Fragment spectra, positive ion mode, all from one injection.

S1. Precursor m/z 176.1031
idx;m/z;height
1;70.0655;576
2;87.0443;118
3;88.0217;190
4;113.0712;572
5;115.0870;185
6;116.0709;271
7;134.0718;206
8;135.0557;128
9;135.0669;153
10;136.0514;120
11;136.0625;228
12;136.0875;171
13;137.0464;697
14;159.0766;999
Main product ions: 159.0766 C6H11N2O3+, 70.0655 C4H8N+. [M+H]+ of C6H13N3O3; best candidate, uncertain: Citrulline, NC(=O)NCCCC(N)C(=O)O. (p = 0.59). Retention time: 6.0 min.
Structure candidates for C6H13N3O3 [M+H]+, most likely first: Citrulline, NC(=O)NCCCC(N)C(=O)O: 0.59 | none of these: 0.41

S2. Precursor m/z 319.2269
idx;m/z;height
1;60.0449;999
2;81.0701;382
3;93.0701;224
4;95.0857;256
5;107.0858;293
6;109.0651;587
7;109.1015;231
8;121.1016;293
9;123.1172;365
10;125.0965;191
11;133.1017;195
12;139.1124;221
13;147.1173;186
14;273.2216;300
Composition C20H31O3+; not identified further. (p = 1.00). Retention time: 4.9 min.
Structure candidates for C20H30O3 [M+H]+, most likely first: Steviol, C=C1CC23CCC4C(C)(C(=O)O)CCCC4(C)C2CCC1(O)C3: 0.20 | Isosteviol, CC12CCC3C(CCC4C(C)(C(=O)O)CCCC34C)(CC1=O)C2: 0.12 | Pterokaurene L3, C=C1CC23CCC4C(C)(C(=O)O)CCCC4(C)C2(O)CCC1C3: 0.10 | C=CC1(C)CCC2C(=C(O)CC3C(C)(C(=O)O)CCCC23C)C1: 0.04 | none of these: 0.54

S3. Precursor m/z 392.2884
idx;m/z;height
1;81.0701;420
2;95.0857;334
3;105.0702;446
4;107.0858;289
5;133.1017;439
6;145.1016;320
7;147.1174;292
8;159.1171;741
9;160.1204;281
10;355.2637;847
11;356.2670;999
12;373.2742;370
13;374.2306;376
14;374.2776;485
C24H39O4+; most likely C24H38O4 as [M+H]+. No structure assigned. The selected precursor is its M+1 isotope peak. (p = 0.76). Retention time: 4.6 min.

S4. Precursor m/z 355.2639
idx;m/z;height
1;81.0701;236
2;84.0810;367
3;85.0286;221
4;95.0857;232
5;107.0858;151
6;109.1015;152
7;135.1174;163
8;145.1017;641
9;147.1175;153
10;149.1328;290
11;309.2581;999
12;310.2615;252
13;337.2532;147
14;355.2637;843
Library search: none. Formula: undetermined. Precursor loses H2O to 337.2532, CH2O2 to 309.2581. Small ions: 149.1328 C11H17+, 147.1175 C11H15+, 145.1017 C11H13+, 135.1174 C10H15+, 95.0857 C7H11+, 85.0286 C4H5O2+, 84.0810 C5H10N+, 81.0701 C6H9+. Possible markers: 84.0810 (lysine or pipecolate immonium). Retention time: 4.7 min.

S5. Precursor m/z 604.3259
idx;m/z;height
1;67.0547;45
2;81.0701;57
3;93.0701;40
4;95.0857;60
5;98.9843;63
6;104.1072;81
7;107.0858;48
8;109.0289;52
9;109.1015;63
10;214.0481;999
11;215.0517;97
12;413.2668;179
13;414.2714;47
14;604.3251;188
C34H47NNaO7+; most likely C34H47NO7 as [M+Na]+. No structure assigned. Likely class: Steroids and steroid derivatives. This ion alone may not settle the call. (p = 0.81). Retention time: 5.0 min.

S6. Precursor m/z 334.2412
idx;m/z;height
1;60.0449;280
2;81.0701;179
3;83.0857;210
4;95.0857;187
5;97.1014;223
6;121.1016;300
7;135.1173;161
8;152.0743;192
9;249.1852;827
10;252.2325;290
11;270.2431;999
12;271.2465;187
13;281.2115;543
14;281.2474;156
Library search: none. Ranked ion formulas (unconfirmed): C17H36NO3S+ 0.30. Small ions: 121.1016 C9H13+, 97.1014 C7H13+, 95.0857 C7H11+, 83.0857 C6H11+, 81.0701 C6H9+, 60.0449 C2H6NO+. Retention time: 4.5 min.

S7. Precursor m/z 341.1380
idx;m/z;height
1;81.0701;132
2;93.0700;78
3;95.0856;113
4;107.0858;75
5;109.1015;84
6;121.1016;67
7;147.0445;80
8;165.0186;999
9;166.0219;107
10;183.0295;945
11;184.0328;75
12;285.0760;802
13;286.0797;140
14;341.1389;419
Likely 6-Prenylnaringenin, CC(C)=CCc1c(O)cc2c(c1O)C(=O)CC(c1ccc(O)cc1)O2 or a close isomer (C20H20O5, [M+H]+). (p = 0.87). Retention time: 4.7 min.
Structure candidates for C20H20O5 [M+H]+, most likely first: 8-Prenylnaringenin, CC(C)=CCc1c(O)cc(O)c2c1OC(c1ccc(O)cc1)CC2=O: 0.30 | 6-Prenylnaringenin, CC(C)=CCc1c(O)cc2c(c1O)C(=O)CC(c1ccc(O)cc1)O2: 0.21 | none of these: 0.49

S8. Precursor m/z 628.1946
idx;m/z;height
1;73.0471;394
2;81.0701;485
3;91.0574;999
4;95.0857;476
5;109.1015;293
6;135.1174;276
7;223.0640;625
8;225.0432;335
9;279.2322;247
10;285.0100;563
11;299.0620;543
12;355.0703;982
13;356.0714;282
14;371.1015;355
Reads as siloxane background ion. (p = 0.95). Retention time: 5.9 min.

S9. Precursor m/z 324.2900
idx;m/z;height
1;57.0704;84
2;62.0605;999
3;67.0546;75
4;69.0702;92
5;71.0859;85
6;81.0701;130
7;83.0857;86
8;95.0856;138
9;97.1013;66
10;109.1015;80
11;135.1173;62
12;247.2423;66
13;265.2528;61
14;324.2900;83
A weak lead: NAE 18:2, C20H37NO2, [M+H]+. (p = 0.68). Retention time: 5.4 min.

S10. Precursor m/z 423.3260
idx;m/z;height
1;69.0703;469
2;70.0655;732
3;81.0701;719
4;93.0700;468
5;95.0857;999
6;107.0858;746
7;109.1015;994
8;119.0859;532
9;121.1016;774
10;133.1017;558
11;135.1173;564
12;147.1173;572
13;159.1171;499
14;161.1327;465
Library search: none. Formula: undetermined. Small ions: 147.1173 C11H15+, 135.1173 C10H15+, 121.1016 C9H13+, 109.1015 C8H13+, 107.0858 C8H11+, 95.0857 C7H11+, 81.0701 C6H9+, 70.0655 C4H8N+. Possible markers: 70.0655 (proline immonium). Retention time: 5.6 min.

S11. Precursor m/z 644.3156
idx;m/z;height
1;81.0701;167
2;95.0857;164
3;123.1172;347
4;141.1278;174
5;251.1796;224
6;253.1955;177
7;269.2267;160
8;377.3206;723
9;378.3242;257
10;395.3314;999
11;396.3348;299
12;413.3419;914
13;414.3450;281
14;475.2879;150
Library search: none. Formula: undetermined. Small ions: 141.1278 C9H17O+, 123.1172 C9H15+, 95.0857 C7H11+, 81.0701 C6H9+. Retention time: 4.3 min.

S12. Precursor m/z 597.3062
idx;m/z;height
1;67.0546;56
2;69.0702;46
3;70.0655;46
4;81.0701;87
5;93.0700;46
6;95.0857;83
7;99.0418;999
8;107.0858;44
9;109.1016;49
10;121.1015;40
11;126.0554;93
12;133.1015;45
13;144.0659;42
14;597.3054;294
Best ion formula, uncertain: C33H42N4NaO5+. This ion alone may not settle the call. (p = 0.54). Retention time: 5.5 min.

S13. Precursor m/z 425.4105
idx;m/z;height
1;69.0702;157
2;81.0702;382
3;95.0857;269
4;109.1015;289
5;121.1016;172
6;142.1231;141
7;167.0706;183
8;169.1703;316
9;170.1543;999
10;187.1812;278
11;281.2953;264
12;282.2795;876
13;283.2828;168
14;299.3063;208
C26H53N2O2+; most likely C26H52N2O2 as [M+H]+. No structure assigned. A better scan would help confirm this. (p = 0.83). Retention time: 6.0 min.
Structure candidates for C26H52N2O2 [M+H]+, most likely first: CCCCCCCCCCCCCCCC(=O)NCCNC(=O)CCCCCCC (in silico): 0.16 | none of these: 0.84

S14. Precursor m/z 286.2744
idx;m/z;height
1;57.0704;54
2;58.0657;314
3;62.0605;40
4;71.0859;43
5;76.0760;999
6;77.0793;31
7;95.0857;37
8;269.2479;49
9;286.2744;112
Tentatively N-(2-hydroxypropyl)tetradecanamide, CCCCCCCCCCCCCC(=O)NCC(C)O or a related isomer (C17H35NO2, [M+H]+). (p = 0.58). Retention time: 5.4 min.
Structure candidates for C17H35NO2 [M+H]+, most likely first: N-(2-hydroxypropyl)tetradecanamide, CCCCCCCCCCCCCC(=O)NCC(C)O: 0.58 | none of these: 0.42

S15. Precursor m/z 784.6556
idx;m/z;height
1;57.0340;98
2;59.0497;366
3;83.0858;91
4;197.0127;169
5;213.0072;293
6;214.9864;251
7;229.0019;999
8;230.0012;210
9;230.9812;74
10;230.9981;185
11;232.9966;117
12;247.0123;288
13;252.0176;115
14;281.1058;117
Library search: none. Formula: undetermined. Small ions: 83.0858 C6H11+, 59.0497 C3H7O+, 57.0340 C3H5O+. Retention time: 6.2 min.

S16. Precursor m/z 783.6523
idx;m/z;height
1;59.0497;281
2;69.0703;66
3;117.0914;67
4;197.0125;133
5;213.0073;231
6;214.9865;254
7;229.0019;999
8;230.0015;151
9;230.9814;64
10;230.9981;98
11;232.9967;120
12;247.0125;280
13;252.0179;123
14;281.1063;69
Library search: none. Formula: undetermined. Small ions: 117.0914 C6H13O2+, 69.0703 C5H9+, 59.0497 C3H7O+. Retention time: 6.4 min.

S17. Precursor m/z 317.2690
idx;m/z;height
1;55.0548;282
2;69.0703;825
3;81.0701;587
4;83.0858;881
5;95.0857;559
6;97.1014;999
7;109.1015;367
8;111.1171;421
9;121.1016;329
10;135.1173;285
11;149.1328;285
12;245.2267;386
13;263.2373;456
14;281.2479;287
Peaks explained: 263.2373 C18H31O+, 97.1014 C7H13+, 95.0857 C7H11+, 83.0858 C6H11+, 81.0701 C6H9+, 69.0703 C5H9+. Likely 9,10-Dihydroxystearic acid, CCCCCCCCC(O)C(O)CCCCCCCC(=O)O or a close isomer (C18H36O4, [M+H]+). Likely class: Fatty Acyls. (p = 0.84). Retention time: 4.5 min.

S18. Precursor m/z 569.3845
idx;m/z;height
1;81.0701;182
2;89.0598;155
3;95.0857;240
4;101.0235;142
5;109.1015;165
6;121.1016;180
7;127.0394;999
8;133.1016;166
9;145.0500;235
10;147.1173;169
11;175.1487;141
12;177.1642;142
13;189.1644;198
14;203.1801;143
Fragment formulas: 189.1644 C14H21+, 145.0500 C6H9O4+, 127.0394 C6H7O3+, 121.1016 C9H13+, 95.0857 C7H11+, 81.0701 C6H9+. Best ion formula, uncertain: C35H53O6+. (p = 0.74). Retention time: 5.5 min.

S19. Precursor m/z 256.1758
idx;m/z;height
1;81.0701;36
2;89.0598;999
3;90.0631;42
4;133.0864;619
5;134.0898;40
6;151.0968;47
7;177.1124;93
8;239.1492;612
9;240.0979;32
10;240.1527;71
Likely pentaethylene glycol, OCCOCCOCCOCCOCCO (C10H22O6, [M+NH4]+). (p = 0.90). Retention time: 5.9 min.
Structure candidates for C10H22O6 [M+NH4]+, most likely first: pentaethylene glycol, OCCOCCOCCOCCOCCO: 0.90 | none of these: 0.10

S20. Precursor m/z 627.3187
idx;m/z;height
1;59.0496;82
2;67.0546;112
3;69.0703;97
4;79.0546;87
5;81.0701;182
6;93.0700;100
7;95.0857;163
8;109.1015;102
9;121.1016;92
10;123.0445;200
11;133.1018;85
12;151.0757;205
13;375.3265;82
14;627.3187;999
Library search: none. Formula: undetermined. Small ions: 123.0445 C7H7O2+, 121.1016 C9H13+, 109.1015 C8H13+, 95.0857 C7H11+, 93.0700 C7H9+, 81.0701 C6H9+, 69.0703 C5H9+, 67.0546 C5H7+. Retention time: 5.4 min.

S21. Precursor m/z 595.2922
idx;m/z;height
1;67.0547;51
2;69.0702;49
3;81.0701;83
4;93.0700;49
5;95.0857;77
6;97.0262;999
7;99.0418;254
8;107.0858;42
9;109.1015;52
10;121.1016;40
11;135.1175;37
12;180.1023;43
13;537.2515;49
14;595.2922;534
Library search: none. Formula: undetermined. Small ions: 109.1015 C8H13+, 95.0857 C7H11+, 81.0701 C6H9+, 67.0547 C5H7+. Retention time: 5.5 min.

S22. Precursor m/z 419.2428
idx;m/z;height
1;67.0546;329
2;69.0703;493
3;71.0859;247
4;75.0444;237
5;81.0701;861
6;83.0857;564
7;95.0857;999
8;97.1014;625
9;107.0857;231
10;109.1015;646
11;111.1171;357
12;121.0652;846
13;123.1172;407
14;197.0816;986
Assigned ions: 197.0816 C10H13O4+, 95.0857 C7H11+, 81.0701 C6H9+. Best ion formula, uncertain: C24H35O6+. (p = 0.80). Retention time: 5.3 min.

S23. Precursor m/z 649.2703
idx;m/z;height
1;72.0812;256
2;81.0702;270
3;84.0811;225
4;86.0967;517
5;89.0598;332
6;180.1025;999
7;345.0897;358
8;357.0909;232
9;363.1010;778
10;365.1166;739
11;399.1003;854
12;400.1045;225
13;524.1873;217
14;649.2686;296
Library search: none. Formula: undetermined. Small ions: 89.0598 C4H9O2+, 86.0967 C5H12N+, 84.0811 C5H10N+, 81.0702 C6H9+, 72.0812 C4H10N+. Possible markers: 89.0598 (polyethylene glycol unit), 84.0811 (lysine or pipecolate immonium). Retention time: 4.5 min.

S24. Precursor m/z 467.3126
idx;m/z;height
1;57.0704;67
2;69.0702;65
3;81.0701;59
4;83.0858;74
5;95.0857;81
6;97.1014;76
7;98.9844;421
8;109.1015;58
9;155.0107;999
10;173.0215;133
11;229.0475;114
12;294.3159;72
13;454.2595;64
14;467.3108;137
C28H44NaO4+; most likely C28H44O4 as [M+Na]+. No structure assigned. This ion alone may not settle the call. (p = 0.79). Retention time: 5.4 min.

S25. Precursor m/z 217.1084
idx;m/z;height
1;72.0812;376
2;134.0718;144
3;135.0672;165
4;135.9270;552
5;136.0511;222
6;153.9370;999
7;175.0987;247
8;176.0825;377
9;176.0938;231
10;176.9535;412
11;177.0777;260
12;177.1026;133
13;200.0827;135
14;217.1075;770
Best ion formula, uncertain: C11H13N4O+. This ion alone may not settle the call. Retention time: 6.2 min.

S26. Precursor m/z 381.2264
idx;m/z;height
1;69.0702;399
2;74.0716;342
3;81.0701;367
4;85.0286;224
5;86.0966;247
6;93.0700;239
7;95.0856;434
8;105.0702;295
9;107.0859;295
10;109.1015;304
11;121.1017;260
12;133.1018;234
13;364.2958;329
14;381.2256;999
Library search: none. Formula: undetermined. Small ions: 121.1017 C9H13+, 109.1015 C8H13+, 107.0859 C8H11+, 105.0702 C8H9+, 95.0856 C7H11+, 81.0701 C6H9+, 74.0716 C2H8N3+, 69.0702 C5H9+. Retention time: 4.6 min.

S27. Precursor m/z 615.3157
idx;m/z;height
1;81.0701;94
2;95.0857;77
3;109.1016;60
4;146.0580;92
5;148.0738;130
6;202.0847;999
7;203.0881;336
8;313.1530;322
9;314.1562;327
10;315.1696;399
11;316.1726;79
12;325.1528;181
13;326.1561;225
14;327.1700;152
C33H44N4NaO6+; most likely C33H44N4O6 as [M+Na]+. No structure assigned. A better scan would help confirm this. (p = 0.88). Retention time: 5.4 min.
Structure candidates for C33H44N4O6 [M+Na]+, most likely first: C=CC1=C(C)C(Cc2[nH]c(CC3=C(CCC(=O)O)C(C)C(=CC4NC(=O)C(C)C4CC)N3)c(CCC(=O)O)c2C)NC1=O: 0.12 | none of these: 0.88

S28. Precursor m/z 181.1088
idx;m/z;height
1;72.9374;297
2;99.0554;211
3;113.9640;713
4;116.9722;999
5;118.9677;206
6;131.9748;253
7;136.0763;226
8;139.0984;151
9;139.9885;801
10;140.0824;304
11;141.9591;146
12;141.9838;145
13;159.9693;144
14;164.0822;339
Composition C8H13N4O+; not identified further. This ion alone may not settle the call. Much of the strong signal is not assigned to this ion. Retention time: 6.0 min.

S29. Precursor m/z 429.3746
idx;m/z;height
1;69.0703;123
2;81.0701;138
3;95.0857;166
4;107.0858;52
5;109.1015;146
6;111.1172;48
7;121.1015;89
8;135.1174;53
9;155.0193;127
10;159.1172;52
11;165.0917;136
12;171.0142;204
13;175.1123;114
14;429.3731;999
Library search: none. Formula: undetermined. Small ions: 159.1172 C12H15+, 135.1174 C10H15+, 121.1015 C9H13+, 109.1015 C8H13+, 107.0858 C8H11+, 95.0857 C7H11+, 81.0701 C6H9+, 69.0703 C5H9+. Retention time: 6.3 min.

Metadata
Source: Mus musculus
Mass spectrometer: Q Exactive
Material: feces
Data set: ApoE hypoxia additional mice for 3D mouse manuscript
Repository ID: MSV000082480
